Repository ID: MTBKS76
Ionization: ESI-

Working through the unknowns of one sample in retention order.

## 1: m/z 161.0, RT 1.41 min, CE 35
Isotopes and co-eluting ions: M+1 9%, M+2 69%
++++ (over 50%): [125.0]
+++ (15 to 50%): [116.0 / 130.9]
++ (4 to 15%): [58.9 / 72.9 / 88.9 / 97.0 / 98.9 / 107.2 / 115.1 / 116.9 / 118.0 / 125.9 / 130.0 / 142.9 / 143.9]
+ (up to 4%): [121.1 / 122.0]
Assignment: Ion formula probably C6H3Cl2O-. The call may need more than this one scan.

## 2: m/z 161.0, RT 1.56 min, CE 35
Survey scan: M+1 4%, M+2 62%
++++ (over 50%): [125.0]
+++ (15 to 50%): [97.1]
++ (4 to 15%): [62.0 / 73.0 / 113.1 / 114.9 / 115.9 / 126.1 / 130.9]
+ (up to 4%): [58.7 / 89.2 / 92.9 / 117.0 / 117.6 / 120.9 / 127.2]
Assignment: Ion formula probably C6H3Cl2O-. The call may need more than this one scan.

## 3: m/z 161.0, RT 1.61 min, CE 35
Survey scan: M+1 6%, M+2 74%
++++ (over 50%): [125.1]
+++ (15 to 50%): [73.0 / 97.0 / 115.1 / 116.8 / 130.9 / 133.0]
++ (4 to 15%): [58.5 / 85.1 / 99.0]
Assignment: Ion formula probably C6H3Cl2O-. The call may need more than this one scan.

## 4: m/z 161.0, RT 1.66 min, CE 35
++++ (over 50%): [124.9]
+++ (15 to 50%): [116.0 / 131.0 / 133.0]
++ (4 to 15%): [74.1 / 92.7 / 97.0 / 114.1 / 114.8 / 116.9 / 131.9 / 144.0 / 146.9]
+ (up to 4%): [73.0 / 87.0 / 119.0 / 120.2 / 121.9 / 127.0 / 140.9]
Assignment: Ion formula probably C6H3Cl2O-. The call may need more than this one scan.

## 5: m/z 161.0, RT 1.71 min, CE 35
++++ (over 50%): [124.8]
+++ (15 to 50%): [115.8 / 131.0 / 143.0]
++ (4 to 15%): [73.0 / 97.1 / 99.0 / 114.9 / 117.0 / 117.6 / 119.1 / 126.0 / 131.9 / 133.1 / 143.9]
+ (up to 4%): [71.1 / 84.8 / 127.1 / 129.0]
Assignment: Ion formula probably C6H3Cl2O-. The call may need more than this one scan.

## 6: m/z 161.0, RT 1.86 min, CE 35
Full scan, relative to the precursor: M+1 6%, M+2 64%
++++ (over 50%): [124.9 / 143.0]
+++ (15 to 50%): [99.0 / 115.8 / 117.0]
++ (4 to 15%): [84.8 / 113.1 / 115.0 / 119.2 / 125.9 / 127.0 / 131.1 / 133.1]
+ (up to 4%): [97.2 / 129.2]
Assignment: Ion formula probably C6H3Cl2O-. The call may need more than this one scan.

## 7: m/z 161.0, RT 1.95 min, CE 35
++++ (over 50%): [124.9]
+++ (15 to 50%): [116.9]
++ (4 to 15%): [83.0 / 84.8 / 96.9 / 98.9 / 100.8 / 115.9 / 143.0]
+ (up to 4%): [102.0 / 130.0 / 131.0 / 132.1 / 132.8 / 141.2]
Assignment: Ion formula probably C6H3Cl2O-. The call may need more than this one scan.

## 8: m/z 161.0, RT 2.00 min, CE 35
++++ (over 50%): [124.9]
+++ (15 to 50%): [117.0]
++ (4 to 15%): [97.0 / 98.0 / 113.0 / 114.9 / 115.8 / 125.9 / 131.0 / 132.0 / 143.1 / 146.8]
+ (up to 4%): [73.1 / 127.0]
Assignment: Ion formula probably C6H3Cl2O-. The call may need more than this one scan.

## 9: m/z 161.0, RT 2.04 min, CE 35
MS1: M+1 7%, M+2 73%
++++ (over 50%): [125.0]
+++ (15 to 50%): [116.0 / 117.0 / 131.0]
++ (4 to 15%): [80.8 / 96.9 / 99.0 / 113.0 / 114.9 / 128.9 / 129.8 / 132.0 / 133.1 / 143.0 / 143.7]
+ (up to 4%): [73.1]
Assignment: Ion formula probably C6H3Cl2O-. The call may need more than this one scan.

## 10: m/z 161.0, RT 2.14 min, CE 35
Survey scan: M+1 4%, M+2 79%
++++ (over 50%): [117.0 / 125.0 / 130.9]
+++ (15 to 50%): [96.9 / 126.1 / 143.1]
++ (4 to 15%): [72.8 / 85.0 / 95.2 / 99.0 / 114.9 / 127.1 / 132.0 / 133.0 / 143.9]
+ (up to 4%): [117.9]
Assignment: Ion formula probably C6H3Cl2O-. The call may need more than this one scan.

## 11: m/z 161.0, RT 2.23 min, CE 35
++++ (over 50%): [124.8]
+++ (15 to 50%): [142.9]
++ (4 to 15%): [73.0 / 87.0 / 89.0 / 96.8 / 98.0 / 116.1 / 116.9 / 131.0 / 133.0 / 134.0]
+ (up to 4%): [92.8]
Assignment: Ion formula probably C6H3Cl2O-. The call may need more than this one scan.

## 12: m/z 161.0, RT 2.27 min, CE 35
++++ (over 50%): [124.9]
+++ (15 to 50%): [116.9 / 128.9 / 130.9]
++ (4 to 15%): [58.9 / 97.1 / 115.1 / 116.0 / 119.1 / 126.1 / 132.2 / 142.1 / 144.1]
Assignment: Ion formula probably C6H3Cl2O-. The call may need more than this one scan.

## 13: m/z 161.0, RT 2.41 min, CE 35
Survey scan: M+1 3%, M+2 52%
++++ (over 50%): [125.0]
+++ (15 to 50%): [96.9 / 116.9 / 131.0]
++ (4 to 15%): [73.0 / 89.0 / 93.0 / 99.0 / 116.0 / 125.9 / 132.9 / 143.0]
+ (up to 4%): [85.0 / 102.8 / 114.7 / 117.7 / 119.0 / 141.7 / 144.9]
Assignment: Ion formula probably C6H3Cl2O-. The call may need more than this one scan.

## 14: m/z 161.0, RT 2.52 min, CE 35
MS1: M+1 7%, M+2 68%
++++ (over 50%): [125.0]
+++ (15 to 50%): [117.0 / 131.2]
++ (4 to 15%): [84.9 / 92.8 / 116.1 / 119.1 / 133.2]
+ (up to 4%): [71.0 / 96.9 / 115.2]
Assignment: Ion formula probably C6H3Cl2O-. The call may need more than this one scan.

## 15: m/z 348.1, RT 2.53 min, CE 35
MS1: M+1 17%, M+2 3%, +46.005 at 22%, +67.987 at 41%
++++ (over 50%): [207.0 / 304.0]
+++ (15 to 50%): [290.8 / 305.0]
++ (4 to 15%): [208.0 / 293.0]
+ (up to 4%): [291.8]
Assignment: Ion formula probably C16H18N3O4S-. The call may need more than this one scan.

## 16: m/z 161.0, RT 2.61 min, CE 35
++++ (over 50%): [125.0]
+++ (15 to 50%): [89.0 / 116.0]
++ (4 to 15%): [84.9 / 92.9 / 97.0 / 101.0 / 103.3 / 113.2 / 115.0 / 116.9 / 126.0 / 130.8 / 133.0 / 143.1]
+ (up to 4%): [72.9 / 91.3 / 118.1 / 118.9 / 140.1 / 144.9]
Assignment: Ion formula probably C6H3Cl2O-. The call may need more than this one scan.

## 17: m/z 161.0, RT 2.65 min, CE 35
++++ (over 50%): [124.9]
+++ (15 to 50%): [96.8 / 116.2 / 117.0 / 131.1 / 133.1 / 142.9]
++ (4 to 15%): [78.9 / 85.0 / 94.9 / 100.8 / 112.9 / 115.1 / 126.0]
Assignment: Ion formula probably C6H3Cl2O-. The call may need more than this one scan.

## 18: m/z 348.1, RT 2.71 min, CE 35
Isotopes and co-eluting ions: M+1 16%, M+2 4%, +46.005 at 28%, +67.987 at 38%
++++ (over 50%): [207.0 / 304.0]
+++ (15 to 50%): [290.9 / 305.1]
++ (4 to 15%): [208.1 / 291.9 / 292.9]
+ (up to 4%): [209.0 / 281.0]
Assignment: Ion formula probably C16H18N3O4S-. The call may need more than this one scan.

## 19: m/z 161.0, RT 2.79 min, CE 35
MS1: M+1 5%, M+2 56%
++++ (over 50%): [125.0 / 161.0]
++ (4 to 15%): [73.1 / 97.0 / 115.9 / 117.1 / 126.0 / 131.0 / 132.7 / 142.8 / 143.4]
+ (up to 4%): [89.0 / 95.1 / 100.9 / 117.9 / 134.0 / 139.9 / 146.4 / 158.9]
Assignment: Ion formula probably C6H3Cl2O-. The call may need more than this one scan.
